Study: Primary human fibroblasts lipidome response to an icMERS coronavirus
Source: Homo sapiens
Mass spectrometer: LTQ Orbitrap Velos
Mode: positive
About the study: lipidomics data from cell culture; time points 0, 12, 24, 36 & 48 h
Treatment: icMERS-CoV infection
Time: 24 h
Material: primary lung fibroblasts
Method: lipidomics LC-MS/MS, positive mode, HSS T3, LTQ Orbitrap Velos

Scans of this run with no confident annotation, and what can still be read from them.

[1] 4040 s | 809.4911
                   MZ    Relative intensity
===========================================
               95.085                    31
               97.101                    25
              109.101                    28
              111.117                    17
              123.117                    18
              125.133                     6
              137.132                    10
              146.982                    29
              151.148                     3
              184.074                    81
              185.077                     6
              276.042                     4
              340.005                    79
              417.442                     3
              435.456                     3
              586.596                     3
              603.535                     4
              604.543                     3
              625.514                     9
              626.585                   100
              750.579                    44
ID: By mass alone: 123.117 C9H15+, 111.117 C8H15+, 109.101 C8H13+, 97.101 C7H13+, 95.085 C7H11+.

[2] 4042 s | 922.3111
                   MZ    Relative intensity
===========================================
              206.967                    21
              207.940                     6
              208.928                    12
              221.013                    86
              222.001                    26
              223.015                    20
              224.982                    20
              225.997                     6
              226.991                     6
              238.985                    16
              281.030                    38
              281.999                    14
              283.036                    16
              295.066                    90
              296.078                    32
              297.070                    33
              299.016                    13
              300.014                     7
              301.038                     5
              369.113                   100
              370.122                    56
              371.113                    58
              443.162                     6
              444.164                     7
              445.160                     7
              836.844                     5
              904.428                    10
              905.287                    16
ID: Likely siloxane background ion. A better scan would help confirm this.

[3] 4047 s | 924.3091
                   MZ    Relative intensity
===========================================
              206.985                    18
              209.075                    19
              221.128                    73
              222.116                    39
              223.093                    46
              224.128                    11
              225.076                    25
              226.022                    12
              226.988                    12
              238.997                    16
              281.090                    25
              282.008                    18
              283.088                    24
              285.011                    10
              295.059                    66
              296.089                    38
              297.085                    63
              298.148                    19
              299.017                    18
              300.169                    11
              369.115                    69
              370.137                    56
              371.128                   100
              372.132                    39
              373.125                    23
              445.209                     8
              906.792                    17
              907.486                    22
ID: Likely siloxane background ion. A better scan would help confirm this.

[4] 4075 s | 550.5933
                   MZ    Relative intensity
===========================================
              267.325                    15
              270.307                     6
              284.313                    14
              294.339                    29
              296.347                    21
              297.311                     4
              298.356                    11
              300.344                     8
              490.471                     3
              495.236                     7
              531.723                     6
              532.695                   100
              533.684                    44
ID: Likely inorganic or metal-containing ion.

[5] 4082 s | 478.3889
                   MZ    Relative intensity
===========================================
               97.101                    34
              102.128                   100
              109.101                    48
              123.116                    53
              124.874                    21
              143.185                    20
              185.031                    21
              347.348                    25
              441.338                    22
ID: Best ion formula, uncertain: C29H52NO4+.

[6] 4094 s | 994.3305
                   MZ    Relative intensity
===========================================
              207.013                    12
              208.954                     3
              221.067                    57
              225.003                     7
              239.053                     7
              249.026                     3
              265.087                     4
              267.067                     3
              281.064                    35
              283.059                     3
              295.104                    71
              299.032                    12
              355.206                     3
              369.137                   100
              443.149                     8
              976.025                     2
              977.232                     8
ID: Likely siloxane background ion. A better scan would help confirm this.

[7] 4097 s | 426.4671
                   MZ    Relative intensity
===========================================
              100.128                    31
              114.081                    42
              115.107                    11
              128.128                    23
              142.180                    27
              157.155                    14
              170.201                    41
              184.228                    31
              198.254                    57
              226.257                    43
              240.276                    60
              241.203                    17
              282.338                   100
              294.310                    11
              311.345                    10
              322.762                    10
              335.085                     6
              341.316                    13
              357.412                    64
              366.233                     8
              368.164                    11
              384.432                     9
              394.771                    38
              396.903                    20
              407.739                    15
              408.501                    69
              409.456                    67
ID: The ion is C28H60NO+. A better scan would help confirm this.

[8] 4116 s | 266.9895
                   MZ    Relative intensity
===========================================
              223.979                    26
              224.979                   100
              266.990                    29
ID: Likely inorganic or metal-containing ion.

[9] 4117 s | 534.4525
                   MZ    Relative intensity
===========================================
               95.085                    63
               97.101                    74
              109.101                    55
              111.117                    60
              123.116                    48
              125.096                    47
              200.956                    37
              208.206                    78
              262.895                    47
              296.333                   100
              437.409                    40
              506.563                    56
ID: Best ion formula, uncertain: C33H60NO4+.

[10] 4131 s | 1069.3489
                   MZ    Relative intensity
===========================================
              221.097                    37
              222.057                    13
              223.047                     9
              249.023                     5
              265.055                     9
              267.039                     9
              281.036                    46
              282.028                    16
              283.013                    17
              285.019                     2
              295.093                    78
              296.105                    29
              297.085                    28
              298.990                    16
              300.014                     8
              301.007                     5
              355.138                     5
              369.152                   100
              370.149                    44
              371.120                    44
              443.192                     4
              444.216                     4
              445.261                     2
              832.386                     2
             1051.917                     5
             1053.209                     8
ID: Likely siloxane background ion. A better scan would help confirm this.

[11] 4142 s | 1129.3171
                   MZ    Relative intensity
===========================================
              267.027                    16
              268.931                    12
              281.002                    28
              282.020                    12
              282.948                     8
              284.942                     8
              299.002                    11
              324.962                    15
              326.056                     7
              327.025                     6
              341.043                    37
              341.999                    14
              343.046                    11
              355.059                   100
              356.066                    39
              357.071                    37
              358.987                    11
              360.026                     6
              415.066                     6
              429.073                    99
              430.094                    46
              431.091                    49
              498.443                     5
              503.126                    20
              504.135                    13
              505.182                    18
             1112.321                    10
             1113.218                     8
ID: Likely siloxane background ion. A better scan would help confirm this.

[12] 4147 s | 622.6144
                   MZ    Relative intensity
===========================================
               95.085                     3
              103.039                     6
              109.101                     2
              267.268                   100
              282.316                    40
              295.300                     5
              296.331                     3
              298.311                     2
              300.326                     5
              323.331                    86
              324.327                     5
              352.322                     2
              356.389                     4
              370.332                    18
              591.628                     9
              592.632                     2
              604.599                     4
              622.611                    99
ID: Best ion formula, uncertain: C40H80NO3+. A better scan would help confirm this.

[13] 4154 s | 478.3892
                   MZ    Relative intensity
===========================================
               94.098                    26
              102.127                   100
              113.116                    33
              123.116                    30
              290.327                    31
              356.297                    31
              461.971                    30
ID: The ion is C29H52NO4+.

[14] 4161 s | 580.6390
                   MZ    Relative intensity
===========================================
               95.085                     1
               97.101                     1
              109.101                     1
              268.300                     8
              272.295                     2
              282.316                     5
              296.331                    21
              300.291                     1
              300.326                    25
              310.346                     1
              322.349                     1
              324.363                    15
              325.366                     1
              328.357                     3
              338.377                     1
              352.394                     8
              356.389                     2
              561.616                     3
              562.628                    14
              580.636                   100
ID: Losses from the precursor: H2O to 562.628. Ion C39H82NO+, likely [M+H]+ of C39H81NO; structure open. Likely class: Organonitrogen compounds.

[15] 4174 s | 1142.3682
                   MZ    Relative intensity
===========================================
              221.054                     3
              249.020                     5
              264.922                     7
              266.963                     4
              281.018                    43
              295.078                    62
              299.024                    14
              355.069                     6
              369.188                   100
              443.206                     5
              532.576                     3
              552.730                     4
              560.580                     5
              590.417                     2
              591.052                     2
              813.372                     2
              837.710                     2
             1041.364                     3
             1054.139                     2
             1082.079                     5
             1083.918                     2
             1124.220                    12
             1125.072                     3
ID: Likely siloxane background ion. A better scan would help confirm this.

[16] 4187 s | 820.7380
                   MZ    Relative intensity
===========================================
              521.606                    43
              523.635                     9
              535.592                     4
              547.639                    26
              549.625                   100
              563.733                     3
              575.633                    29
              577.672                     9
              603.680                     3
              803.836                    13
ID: Best ion formula, uncertain: C51H98NO6+. A better scan would help confirm this.

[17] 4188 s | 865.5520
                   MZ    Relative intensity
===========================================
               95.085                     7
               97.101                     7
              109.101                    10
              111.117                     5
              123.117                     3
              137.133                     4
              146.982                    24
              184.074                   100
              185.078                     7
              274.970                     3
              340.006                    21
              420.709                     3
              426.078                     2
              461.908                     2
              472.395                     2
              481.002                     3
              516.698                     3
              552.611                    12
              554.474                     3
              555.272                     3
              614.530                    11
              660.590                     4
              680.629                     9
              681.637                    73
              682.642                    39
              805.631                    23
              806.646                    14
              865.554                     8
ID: By mass alone: 111.117 C8H15+, 109.101 C8H13+, 97.101 C7H13+, 95.085 C7H11+.

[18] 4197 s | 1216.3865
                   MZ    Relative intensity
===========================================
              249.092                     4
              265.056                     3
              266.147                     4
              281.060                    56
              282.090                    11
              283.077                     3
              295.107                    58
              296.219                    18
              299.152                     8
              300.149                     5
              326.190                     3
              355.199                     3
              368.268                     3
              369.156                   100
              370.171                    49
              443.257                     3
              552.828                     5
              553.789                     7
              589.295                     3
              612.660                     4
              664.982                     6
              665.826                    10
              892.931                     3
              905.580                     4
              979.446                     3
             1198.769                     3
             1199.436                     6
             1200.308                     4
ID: Likely siloxane background ion. A better scan would help confirm this.

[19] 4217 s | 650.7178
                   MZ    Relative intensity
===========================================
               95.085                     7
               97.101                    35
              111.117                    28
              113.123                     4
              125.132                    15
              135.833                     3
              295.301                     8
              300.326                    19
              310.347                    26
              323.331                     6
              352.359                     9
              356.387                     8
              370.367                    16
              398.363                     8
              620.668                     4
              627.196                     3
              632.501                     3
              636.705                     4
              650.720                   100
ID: Likely inorganic or metal-containing ion. A better scan would help confirm this.
